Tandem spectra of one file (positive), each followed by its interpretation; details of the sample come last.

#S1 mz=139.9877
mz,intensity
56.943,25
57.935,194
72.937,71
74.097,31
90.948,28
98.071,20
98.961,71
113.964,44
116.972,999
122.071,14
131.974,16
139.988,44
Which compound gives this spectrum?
Reads as nickel adduct ion (NiC4H6N2+). It comes off at 9.1 min.

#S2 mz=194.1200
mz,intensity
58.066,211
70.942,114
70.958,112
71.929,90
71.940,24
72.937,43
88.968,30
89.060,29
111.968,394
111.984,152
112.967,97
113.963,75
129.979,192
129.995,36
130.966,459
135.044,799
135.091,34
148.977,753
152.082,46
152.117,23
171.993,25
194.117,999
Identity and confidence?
C11H16NO2+; most likely C11H15NO2 as [M+H]+. No structure assigned. Some main peaks are unassigned, so the spectrum may be mixed. It comes off at 9.1 min.

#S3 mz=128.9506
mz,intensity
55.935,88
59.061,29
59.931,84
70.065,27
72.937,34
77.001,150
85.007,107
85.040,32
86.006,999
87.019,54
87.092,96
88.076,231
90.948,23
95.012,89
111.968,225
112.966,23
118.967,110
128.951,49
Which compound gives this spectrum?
Reads as inorganic or metal-containing ion. A better scan would help confirm this. It comes off at 9.1 min.

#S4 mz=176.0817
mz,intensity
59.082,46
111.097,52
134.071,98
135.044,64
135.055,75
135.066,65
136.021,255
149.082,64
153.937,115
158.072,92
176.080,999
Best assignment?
The ion is C9H10N3O+. A better scan would help confirm this. It comes off at 9.2 min.

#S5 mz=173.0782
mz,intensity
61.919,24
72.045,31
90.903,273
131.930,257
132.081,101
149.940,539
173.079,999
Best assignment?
Reads as inorganic or metal-containing ion. It comes off at 9.2 min.

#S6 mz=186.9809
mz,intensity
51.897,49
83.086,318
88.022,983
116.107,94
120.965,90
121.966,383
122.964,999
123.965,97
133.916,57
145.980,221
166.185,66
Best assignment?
Neutral losses: CH2O2 + H2O to 122.964. No confident formula. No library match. It comes off at 9.2 min.

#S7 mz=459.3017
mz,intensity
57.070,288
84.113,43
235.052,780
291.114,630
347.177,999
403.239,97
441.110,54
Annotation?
C28H44O3P+; most likely C28H43O3P as [M+H]+. No structure assigned. It comes off at 9.1 min.
Fragment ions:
403.239: C24H36O3P+ (loss of C4H8)
347.177: C20H28O3P+ (loss of C8H16)
291.114: C16H20O3P+ (loss of C12H24)
235.052: C12H12O3P+
57.070: C4H9+
Structure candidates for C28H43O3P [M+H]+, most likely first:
bis(2,4-ditert-butylphenyl) hydrogen phosphite, CC(C)(C)c1ccc(OP(O)Oc2ccc(C(C)(C)C)cc2C(C)(C)C)c(C(C)(C)C)c1 (49%)
bis(3,5-ditert-butylphenyl) hydrogen phosphite, CC(C)(C)c1cc(OP(O)Oc2cc(C(C)(C)C)cc(C(C)(C)C)c2)cc(C(C)(C)C)c1 (3%)
bis(3,4-ditert-butylphenyl) hydrogen phosphite, CC(C)(C)c1ccc(OP(O)Oc2ccc(C(C)(C)C)c(C(C)(C)C)c2)cc1C(C)(C)C (3%)
none of these (45%)

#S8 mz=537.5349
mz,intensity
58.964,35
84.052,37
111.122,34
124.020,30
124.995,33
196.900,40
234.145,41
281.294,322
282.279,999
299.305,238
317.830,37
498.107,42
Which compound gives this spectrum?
[M+H]+ of C34H68N2O2; probably N-[2-(hexadecanoylamino)ethyl]hexadecanamide, CCCCCCCCCCCCCCCC(=O)NCCNC(=O)CCCCCCCCCCCCCCC or a near isomer. It comes off at 9.2 min.
Fragment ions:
299.305: C18H39N2O+
282.279: C18H36NO+
281.294: C18H37N2+
Structure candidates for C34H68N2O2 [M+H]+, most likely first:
N-[2-(hexadecanoylamino)ethyl]hexadecanamide, CCCCCCCCCCCCCCCC(=O)NCCNC(=O)CCCCCCCCCCCCCCC (71%)
2-hexyl-N-[2-(2-hexyldecanoylamino)ethyl]decanamide, CCCCCCCCC(CCCCCC)C(=O)NCCNC(=O)C(CCCCCC)CCCCCCCC (4%)
none of these (25%)

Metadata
Instrument: Q Exactive
Run type: blank
Method: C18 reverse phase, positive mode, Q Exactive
Data set: ONR Primary - Stool
Repository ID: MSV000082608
